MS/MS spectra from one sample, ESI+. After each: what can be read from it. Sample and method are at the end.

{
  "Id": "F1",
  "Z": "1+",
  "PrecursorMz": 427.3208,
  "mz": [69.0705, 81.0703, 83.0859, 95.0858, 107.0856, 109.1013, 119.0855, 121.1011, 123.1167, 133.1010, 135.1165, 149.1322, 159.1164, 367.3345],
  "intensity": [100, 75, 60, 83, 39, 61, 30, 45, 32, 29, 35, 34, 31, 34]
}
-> Small ions: 159.1164 C12H15+, 149.1322 C11H17+, 135.1165 C10H15+, 133.1010 C10H13+, 123.1167 C9H15+, 119.0855 C9H11+, 109.1013 C8H13+, 107.0856 C8H11+, 95.0858 C7H11+. Observed at 58.8 min.

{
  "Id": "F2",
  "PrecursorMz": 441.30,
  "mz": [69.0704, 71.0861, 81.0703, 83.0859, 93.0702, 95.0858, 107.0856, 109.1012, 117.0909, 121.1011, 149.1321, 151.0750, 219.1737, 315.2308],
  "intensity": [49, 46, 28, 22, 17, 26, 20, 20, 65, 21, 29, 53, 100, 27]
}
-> Small ions: 149.1321 C11H17+, 117.0909 C6H13O2+, 109.1012 C8H13+, 107.0856 C8H11+, 95.0858 C7H11+, 93.0702 C7H9+. Observed at 58.8 min.

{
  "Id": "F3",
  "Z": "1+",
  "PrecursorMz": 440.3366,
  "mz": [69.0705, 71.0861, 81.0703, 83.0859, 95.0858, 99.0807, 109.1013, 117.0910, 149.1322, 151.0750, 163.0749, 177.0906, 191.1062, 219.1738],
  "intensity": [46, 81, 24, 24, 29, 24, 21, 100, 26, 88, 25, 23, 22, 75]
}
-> Small ions: 149.1322 C11H17+, 117.0910 C6H13O2+, 109.1013 C8H13+, 99.0807 C6H11O+, 95.0858 C7H11+. Observed at 58.8 min.

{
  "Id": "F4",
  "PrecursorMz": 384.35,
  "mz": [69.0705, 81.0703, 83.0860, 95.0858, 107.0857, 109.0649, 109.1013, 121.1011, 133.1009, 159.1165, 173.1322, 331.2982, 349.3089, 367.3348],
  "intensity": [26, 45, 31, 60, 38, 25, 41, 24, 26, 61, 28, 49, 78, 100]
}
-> Small ions: 173.1322 C13H17+, 159.1165 C12H15+, 133.1009 C10H13+, 109.1013 C8H13+, 109.0649 C7H9O+, 107.0857 C8H11+, 95.0858 C7H11+. Observed at 58.9 min.

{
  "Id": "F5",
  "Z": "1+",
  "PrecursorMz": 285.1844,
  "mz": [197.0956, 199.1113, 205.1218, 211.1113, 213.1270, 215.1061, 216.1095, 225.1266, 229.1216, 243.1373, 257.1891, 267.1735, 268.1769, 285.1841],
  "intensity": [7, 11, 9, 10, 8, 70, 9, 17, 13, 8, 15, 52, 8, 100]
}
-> Not annotated. Observed at 58.9 min.

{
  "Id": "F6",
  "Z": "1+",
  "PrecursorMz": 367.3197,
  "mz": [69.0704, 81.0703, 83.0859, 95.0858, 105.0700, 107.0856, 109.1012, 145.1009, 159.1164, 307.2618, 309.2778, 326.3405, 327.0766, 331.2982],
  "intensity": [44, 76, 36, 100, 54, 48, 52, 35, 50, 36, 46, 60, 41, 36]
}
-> Small ions: 159.1164 C12H15+, 145.1009 C11H13+, 109.1012 C8H13+, 107.0856 C8H11+, 105.0700 C8H9+, 95.0858 C7H11+. Observed at 58.9 min.

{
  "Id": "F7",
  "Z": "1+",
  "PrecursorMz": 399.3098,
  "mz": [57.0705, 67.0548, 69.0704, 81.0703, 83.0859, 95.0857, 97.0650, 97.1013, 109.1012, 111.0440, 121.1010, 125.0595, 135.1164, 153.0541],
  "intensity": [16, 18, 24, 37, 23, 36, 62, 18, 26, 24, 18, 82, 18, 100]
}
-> Small ions: 153.0541 C8H9O3+, 135.1164 C10H15+, 125.0595 C7H9O2+, 111.0440 C6H7O2+, 109.1012 C8H13+, 97.1013 C7H13+, 97.0650 C6H9O+, 95.0857 C7H11+. Observed at 58.9 min.

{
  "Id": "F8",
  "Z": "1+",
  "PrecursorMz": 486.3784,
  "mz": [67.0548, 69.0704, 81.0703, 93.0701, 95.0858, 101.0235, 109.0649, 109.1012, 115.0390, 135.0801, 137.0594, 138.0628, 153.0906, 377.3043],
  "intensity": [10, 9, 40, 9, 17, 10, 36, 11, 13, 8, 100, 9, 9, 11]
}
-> Small ions: 135.0801 C9H11O+, 115.0390 C5H7O3+, 109.1012 C8H13+, 109.0649 C7H9O+, 101.0235 C4H5O3+, 95.0858 C7H11+, 93.0701 C7H9+. Observed at 58.9 min.

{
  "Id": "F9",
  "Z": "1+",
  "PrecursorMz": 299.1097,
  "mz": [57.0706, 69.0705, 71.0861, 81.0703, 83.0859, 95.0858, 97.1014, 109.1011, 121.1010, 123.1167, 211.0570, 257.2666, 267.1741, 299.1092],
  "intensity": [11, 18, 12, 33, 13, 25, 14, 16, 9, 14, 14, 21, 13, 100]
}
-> Small ions: 109.1011 C8H13+, 97.1014 C7H13+, 95.0858 C7H11+. Observed at 58.9 min.

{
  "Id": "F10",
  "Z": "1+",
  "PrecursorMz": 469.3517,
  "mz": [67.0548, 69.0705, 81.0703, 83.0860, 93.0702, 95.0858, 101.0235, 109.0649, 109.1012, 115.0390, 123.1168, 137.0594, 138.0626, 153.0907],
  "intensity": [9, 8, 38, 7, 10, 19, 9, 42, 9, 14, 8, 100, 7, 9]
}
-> Small ions: 123.1168 C9H15+, 115.0390 C5H7O3+, 109.1012 C8H13+, 109.0649 C7H9O+, 101.0235 C4H5O3+, 95.0858 C7H11+, 93.0702 C7H9+. Observed at 59.0 min.

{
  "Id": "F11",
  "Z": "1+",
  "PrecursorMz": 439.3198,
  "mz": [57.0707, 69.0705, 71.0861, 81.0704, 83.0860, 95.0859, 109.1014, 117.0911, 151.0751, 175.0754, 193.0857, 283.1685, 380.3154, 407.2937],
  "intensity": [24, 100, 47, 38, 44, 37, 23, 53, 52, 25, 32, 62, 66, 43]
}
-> Small ions: 151.0751 C9H11O2+, 117.0911 C6H13O2+, 109.1014 C8H13+. Observed at 59.0 min.

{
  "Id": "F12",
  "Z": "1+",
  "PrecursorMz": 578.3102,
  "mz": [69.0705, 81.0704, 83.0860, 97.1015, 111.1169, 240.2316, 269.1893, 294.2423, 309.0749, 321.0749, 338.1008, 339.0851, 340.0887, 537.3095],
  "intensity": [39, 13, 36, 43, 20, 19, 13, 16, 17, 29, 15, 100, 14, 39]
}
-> Small ions: 111.1169 C8H15+, 97.1015 C7H13+. Observed at 59.0 min.

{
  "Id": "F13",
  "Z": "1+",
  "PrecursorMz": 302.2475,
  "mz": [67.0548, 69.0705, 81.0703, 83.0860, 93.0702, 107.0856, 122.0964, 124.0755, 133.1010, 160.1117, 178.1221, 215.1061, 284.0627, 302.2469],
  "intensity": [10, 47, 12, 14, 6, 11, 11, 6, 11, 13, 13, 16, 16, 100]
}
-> Small ions: 160.1117 C11H14N+, 133.1010 C10H13+, 124.0755 C7H10NO+, 122.0964 C8H12N+, 107.0856 C8H11+, 93.0702 C7H9+. Observed at 59.0 min.

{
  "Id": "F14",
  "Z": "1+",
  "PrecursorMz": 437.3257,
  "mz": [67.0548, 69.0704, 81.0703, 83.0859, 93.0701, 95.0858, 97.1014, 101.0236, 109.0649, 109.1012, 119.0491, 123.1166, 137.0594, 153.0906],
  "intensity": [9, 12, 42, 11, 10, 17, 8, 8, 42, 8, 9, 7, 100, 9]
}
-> Small ions: 123.1166 C9H15+, 109.1012 C8H13+, 109.0649 C7H9O+, 101.0236 C4H5O3+, 97.1014 C7H13+, 95.0858 C7H11+, 93.0701 C7H9+. Observed at 59.0 min.

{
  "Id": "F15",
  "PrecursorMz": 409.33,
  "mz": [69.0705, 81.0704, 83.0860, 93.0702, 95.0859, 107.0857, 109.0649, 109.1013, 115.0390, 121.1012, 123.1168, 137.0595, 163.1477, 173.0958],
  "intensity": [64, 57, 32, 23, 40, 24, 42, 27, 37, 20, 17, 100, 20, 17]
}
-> Small ions: 163.1477 C12H19+, 137.0595 C8H9O2+, 123.1168 C9H15+, 115.0390 C5H7O3+, 109.1013 C8H13+, 109.0649 C7H9O+, 107.0857 C8H11+, 95.0859 C7H11+. Observed at 59.0 min.

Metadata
Organism or sample type: Aspergillus wentii
MS platform: Q Exactive
Project: FAC-MS A terreus
